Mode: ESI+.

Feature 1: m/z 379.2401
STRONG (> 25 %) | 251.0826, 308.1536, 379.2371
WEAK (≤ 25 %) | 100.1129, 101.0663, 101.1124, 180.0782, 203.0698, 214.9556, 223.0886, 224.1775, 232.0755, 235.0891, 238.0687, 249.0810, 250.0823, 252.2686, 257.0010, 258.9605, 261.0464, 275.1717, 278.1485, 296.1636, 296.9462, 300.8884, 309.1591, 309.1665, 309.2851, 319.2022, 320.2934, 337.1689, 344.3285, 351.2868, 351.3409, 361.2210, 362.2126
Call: Likely formula C24H30N2O2 ([M+H]+, ion C24H31N2O2+). A better scan would help confirm this. Estimated probability 0.78. RT = 3.6 min.
Annotated peaks: 100.1129 = C6H14N+ | 251.0826 = C15H11N2O2+ (loss of C9H20) | 296.1636 = C19H22NO2+ (loss of C5H9N) | 308.1536 = C19H20N2O2+• | 379.2371 = C24H31N2O2+ precursor
Candidates for C24H30N2O2 [M+H]+, with the chance of each: 12% 1,4-bis(pentylamino)anthracene-9,10-dione, CCCCCNc1ccc(NCCCCC)c2c1C(=O)c1ccccc1C2=O | 3% CCCCNc1ccc(N(C)CCC(C)C)c2c1C(=O)c1ccccc1C2=O (in silico) | 3% CCCCCNc1ccc(NCCC(C)C)c2c1C(=O)c1ccccc1C2=O (in silico) | 82% other

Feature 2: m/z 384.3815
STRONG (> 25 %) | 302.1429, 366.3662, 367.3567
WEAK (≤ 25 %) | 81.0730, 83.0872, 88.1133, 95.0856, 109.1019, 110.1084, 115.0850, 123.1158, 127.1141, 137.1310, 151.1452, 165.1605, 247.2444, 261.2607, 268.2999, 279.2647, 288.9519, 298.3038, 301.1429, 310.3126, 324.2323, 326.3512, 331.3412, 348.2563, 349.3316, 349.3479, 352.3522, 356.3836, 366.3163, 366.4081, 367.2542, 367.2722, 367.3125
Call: Ion formula probably C24H50NO2+. A better scan would help confirm this. Estimated probability 0.66. RT = 3.6 min.
Annotated peaks: 95.0856 = C7H11+ | 109.1019 = C8H13+ | 123.1158 = C9H15+ | 349.3479 = C24H45O+ (loss of H2O + NH3) | 367.3567 = C24H47O2+ (loss of NH3)

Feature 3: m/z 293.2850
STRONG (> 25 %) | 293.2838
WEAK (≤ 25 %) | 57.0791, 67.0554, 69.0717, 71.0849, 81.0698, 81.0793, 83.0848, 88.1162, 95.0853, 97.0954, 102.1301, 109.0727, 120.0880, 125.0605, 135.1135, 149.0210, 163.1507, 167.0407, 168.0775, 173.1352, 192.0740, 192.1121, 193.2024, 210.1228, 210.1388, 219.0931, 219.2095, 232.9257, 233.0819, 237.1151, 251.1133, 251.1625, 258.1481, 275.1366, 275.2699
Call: Ion formula C20H37O+; adduct and structure open. A better scan would help confirm this. RT = 3.6 min

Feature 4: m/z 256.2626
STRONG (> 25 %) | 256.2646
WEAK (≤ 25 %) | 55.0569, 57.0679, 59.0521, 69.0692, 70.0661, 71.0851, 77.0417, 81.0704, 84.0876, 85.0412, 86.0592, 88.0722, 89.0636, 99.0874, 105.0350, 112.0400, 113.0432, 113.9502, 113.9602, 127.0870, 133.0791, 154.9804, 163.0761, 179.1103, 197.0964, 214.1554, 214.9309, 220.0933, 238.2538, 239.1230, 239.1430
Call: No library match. No formula scored well. Fragments with one fitting formula: 71.0851 C5H11+, 69.0692 C5H9+. RT = 3.6 min

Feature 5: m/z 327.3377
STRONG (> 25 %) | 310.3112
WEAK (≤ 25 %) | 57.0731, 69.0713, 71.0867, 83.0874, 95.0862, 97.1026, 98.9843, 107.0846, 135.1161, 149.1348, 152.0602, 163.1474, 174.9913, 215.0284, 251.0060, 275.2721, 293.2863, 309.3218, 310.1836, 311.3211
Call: Ion formula probably C20H43N2O+. This ion alone may not settle the call. Estimated probability 0.86. RT = 3.6 min.
Annotated peaks: 310.3112 = C20H40NO+ (loss of NH3)

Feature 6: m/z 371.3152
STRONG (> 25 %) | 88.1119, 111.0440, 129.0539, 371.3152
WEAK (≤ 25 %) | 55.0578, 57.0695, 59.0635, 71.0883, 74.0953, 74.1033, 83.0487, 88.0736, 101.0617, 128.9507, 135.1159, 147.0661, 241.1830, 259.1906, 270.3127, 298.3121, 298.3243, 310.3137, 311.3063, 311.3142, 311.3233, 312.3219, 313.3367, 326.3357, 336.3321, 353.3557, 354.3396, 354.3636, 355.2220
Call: Ion formula C22H43O4+; adduct and structure open. A better scan would help confirm this. RT = 3.6 min

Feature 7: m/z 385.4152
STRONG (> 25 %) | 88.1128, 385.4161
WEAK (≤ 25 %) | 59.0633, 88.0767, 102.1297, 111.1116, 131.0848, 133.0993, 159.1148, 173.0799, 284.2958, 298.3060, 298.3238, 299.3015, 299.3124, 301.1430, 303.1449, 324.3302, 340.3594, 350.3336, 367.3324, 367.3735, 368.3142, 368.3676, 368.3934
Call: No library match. Tentative formulas, best first: C24H53N2O+ (score 0.21, explains 33%). Fragments with one fitting formula: 88.1128 C5H14N+. RT = 3.6 min

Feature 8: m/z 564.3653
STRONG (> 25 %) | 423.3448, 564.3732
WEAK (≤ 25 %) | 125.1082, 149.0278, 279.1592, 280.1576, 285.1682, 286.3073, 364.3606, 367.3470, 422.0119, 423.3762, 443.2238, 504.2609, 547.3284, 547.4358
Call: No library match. Tentative formulas, best first: C28H55NO8P+ (score 0.32, explains 61%). Mass differences fit C2H8NO4P to 423.3448. RT = 3.7 min

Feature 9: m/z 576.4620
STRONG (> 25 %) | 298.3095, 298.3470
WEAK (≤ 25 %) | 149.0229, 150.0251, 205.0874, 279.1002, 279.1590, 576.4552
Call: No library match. Tentative formulas, best first: C35H62NO5+ (score 0.89, explains 97%). If C35H62NO5+: fragments: 298.3470 C20H44N+, 298.3095 C19H40NO+, 279.1590 C16H23O4+, 149.0229 C8H5O3+. RT = 3.7 min

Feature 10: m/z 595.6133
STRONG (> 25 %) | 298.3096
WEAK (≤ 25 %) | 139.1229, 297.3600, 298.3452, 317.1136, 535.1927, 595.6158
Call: Possibly a dimer of the ion at 298.3096. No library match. Tentative formulas, best first: C38H79N2O2+ (score 0.57, explains 80%). The first would be C38H78N2O2 as [M+H]+. If C38H79N2O2+: main product ions: 298.3452 C20H44N+, 298.3096 C19H40NO+. RT = 3.7 min

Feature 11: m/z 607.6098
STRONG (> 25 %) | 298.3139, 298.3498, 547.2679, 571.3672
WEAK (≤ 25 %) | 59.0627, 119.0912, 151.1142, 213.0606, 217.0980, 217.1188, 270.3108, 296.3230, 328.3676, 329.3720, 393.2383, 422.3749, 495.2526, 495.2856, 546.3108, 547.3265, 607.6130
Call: Ion formula probably C39H79N2O2+. A better scan would help confirm this. RT = 3.7 min

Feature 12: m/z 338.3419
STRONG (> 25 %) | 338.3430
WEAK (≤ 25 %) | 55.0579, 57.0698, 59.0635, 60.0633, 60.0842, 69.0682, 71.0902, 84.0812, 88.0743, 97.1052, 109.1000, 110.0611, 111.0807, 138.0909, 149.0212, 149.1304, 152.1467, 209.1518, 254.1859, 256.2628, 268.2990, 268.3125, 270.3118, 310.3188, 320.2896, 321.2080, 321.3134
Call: Ion formula C22H44NO+; adduct and structure open. RT = 3.7 min

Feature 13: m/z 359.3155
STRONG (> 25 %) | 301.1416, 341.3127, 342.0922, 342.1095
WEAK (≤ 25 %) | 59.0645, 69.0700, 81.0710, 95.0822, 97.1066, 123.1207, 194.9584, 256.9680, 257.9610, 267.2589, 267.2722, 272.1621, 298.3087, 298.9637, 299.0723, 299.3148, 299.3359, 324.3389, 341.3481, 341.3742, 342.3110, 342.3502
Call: Ion formula C21H43O4+; adduct and structure open. A better scan would help confirm this. RT = 3.7 min

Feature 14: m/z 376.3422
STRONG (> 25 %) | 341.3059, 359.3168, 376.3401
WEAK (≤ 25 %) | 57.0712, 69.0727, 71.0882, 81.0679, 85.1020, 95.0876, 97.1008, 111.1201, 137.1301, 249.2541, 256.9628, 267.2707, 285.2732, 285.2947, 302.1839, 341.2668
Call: A weak lead: MG 18:0, C21H42O4, [M+NH4]+. A better scan would help confirm this. Estimated probability 0.60. RT = 3.7 min.
Annotated peaks: 341.3059 = C21H41O3+ (loss of H2O + NH3) | 359.3168 = C21H43O4+ (loss of NH3) | 376.3401 = C21H46NO4+ precursor

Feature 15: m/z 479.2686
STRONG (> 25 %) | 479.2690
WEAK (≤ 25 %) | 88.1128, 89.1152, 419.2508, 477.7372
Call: Ion formula probably C28H41NaO3P+. This ion alone may not settle the call. RT = 3.7 min

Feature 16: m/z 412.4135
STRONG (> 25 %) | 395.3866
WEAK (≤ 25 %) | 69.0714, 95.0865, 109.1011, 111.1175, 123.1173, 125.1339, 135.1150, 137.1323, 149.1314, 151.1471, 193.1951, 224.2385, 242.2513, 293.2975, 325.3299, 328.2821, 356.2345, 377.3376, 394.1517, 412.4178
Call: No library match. Tentative formulas, best first: C26H54NO2+ (score 0.88, explains 50%). The first would be C26H53NO2 as [M+H]+. Mass differences fit NH3 to 395.3866. RT = 3.8 min

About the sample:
Species: Mus musculus
This injection: treatment: high-fat diet plus streptozotocin; time: 24 weeks of age; strain: C57BL/6; material: dorsal root ganglia
Project: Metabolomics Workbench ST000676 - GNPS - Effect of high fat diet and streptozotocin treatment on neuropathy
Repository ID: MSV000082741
